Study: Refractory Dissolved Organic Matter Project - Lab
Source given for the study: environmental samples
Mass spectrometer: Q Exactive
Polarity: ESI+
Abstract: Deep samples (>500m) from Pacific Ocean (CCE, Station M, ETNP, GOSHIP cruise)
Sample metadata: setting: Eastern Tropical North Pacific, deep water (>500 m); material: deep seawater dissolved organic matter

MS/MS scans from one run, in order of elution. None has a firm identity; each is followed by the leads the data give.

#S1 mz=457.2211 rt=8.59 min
strong (>30%): 149.0953 [C10H13O+] 159.0795 [C11H11O+] 161.0952 [C11H13O+] 187.1104 [C13H15O+] 267.1014 [C17H15O3+ (loss of C9H18O4)] 283.1328 295.1319 [C19H19O3+ (loss of C7H14O4)] 309.1474 [C20H21O3+ (loss of C6H12O4)] 311.1643 319.1681 [C22H23O2+ (loss of C4H10O5)] 323.1635 [C21H23O3+ (loss of C5H10O4)] 323.1986 [C22H27O2+ (loss of C4H6O5)] 333.1857 337.1419 [C21H21O4+ (loss of C5H12O3)] 337.1792 [C22H25O3+ (loss of C4H8O4)] 347.1616 351.1590 351.1959 355.1523 [C21H23O5+ (loss of C5H10O2)] 355.1888 [C22H27O4+ (loss of C4H6O3)] 365.1748 365.2121 369.2048 [C23H29O4+ (loss of C3H4O3)] 379.1529 [C23H23O5+ (loss of C3H10O2)] 379.1909 383.2215 [C24H31O4+ (loss of C2H2O3)] 397.1595 397.2028 407.1835 [C25H27O5+ (loss of CH6O2)] 411.2143 [C25H31O5+ (loss of CH2O2)] 411.2542 413.1913 413.2316 [C25H33O5+ (loss of CO2)] 425.1976 439.2040 439.2591
Likely formula C26H32O7 ([M+H]+, ion C26H33O7+).
Chance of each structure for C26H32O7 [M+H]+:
- Berkeleydione, C=C1C2(C)CC3C(C)=C4CC(=O)OC(C)(C)C4=CCC3(C)C1(C(=O)OC)C(=O)C(C)(O)C2=O (0.19)
- Dhilirolide F, C=C1C2(C)CC3C(C)=C4CC(=O)OC(C)(C)C4=CCC3(C)C1(C(=O)OC)C(O)(C(C)=O)C2=O (0.07)
- COC(=O)C12C(=O)C(C)OC3OC(=O)C(C)(CC4C(C)=C5CC(=O)C(C)(C)C5=CCC41C)C32 (in silico) (0.05)
- C=C1C2(C)CC3=C(C)C4(C=CC(=O)OC4(C)C)CCC3(C)C1(C(=O)OC)C(O)(C(C)=O)C2=O (0.03)
- none of these (0.66)

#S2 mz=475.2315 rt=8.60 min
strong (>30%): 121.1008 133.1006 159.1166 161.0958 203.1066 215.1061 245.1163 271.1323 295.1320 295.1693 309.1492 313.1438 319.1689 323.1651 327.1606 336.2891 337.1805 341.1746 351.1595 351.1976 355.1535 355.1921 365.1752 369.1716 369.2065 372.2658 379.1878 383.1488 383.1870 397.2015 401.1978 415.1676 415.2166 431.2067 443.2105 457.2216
Best ion formula, uncertain: C26H35O8+.

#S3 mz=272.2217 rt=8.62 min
strong (>30%): 62.0597 [C2H8NO+] 240.1959 [C14H26NO2+ (loss of CH4O)]
medium (5-30%): 257.1313
Likely formula C15H29NO3 ([M+H]+, ion C15H30NO3+). A better scan would help confirm this.

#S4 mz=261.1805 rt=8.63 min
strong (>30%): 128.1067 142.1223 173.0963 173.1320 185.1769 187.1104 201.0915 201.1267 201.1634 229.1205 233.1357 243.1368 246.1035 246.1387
Composition C12H25N2O4+; not identified further. A better scan would help confirm this.

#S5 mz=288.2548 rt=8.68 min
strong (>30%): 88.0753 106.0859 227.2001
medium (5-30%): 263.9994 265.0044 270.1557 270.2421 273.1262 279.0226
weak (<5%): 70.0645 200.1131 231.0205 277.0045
Low-mass fragments fit 106.0859 C4H12NO2+, 88.0753 C4H10NO+. No confident formula. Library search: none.

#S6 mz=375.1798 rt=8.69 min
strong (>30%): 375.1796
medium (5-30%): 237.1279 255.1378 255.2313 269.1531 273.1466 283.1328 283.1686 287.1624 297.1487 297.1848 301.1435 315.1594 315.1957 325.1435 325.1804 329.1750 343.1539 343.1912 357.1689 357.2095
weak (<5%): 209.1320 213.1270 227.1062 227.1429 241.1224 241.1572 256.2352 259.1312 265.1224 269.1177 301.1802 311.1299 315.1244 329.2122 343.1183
Likely formula C21H26O6 ([M+H]+, ion C21H27O6+).

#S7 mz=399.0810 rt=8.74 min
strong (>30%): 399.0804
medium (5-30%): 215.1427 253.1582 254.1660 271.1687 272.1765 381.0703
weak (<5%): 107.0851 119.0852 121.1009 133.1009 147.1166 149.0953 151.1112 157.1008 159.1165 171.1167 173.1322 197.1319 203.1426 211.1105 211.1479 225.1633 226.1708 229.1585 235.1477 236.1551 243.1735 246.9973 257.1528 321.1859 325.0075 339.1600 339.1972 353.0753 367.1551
Losses from the precursor: H2O to 381.0703, CH2O2 to 353.0753. Low-mass fragments fit 159.1165 C12H15+, 157.1008 C12H13+, 133.1009 C10H13+, 121.1009 C9H13+, 119.0852 C9H11+, 107.0851 C8H11+. No confident formula. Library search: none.

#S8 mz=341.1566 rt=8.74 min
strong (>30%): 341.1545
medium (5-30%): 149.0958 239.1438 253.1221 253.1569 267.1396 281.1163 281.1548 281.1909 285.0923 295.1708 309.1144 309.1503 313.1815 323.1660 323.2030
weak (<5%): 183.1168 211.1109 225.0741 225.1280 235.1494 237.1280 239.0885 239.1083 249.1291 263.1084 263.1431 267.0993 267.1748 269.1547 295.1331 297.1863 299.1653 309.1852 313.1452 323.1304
Composition C15H26NaO7+; not identified further. A better scan would help confirm this.

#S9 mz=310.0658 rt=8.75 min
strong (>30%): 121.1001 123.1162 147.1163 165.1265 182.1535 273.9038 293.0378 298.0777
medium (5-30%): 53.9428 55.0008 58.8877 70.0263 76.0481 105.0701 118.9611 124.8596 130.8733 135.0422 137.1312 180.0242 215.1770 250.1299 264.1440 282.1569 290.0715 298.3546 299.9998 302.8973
Losses from the precursor: NH3 to 293.0378. Ranked ion formulas (unconfirmed): C15H17ClNO2S+, score 0.34. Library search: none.

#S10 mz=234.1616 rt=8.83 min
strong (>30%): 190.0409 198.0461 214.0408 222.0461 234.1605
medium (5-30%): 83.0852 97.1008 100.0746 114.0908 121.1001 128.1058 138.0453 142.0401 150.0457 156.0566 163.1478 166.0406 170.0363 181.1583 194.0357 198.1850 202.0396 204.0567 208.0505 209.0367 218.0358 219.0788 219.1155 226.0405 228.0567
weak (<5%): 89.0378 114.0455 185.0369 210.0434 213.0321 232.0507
Best ion formula, uncertain: C12H25ClNO+. A better scan would help confirm this.

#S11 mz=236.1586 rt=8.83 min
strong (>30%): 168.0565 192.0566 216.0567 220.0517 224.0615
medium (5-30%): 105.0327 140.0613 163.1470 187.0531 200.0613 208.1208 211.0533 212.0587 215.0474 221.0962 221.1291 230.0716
Low-mass fragments fit 163.1470 C12H19+. No confident formula. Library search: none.

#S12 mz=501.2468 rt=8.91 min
strong (>30%): 95.0849 [C7H11+] 121.1001 [C9H13+] 133.1005 [C10H13+] 187.1104 [C13H15O+] 217.1207 [C14H17O2+] 269.1539 283.1320 [C18H19O3+] 335.1638 [C22H23O3+ (loss of C6H14O5)] 339.1596 363.1948 [C24H27O3+ (loss of C4H10O5)] 367.1907 377.1729 377.2112 381.2066 457.2200 [C26H33O7+ (loss of C2H4O)] 457.2614 465.1861 469.2247 483.2410
medium (5-30%): 109.0640 [C7H9O+] 109.1006 [C8H13+] 145.1003 [C11H13+] 147.1160 [C11H15+] 157.1006 [C12H13+] 173.1313 [C13H17+] 175.1105 [C12H15O+] 177.0898 [C11H13O2+] 191.1059 [C12H15O2+] 213.1272 [C15H17O+] 229.1222 [C15H17O2+] 243.1364 [C16H19O2+] 309.1833 [C21H25O2+ (loss of C7H12O6)] 349.1798 353.1739 [C22H25O4+ (loss of C6H12O4)] 455.2385 463.1994
Best ion formula, uncertain: C28H37O8+. A better scan would help confirm this.

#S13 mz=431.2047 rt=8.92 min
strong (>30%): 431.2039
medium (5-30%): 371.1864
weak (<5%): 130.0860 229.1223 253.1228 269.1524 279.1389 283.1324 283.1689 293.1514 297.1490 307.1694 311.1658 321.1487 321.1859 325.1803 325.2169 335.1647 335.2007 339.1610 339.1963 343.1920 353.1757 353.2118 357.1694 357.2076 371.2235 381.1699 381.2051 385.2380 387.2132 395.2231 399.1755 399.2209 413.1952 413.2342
Best ion formula, uncertain: C24H31O7+. A better scan would help confirm this.

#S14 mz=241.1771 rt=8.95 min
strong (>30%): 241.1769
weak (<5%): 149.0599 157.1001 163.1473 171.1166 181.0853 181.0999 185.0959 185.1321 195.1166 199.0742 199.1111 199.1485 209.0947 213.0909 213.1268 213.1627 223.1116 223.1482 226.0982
Composition C12H26NaO3+; not identified further. Another ion of the same compound would help confirm this.

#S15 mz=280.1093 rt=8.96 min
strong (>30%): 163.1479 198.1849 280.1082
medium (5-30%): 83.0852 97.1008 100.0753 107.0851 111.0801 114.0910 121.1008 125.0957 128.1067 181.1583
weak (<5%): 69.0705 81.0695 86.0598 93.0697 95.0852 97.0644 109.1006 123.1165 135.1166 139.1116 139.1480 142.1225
Low-mass fragments fit 163.1479 C12H19+, 142.1225 C8H16NO+, 139.1116 C9H15O+, 135.1166 C10H15+, 128.1067 C7H14NO+, 125.0957 C8H13O+, 123.1165 C9H15+, 121.1008 C9H13+, 114.0910 C6H12NO+, 111.0801 C7H11O+, 109.1006 C8H13+, 107.0851 C8H11+, 100.0753 C5H10NO+, 97.1008 C7H13+, 97.0644 C6H9O+, 95.0852 C7H11+, 93.0697 C7H9+, 86.0598 C4H8NO+, 83.0852 C6H11+, 81.0695 C6H9+. No confident formula. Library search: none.

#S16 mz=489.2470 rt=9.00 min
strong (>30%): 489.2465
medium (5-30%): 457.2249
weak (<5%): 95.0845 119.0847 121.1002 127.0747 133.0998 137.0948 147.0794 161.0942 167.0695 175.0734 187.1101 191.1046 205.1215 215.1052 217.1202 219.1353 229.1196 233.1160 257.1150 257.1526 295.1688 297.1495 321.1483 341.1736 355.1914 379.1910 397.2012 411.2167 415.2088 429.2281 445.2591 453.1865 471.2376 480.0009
Best ion formula, uncertain: C27H37O8+.
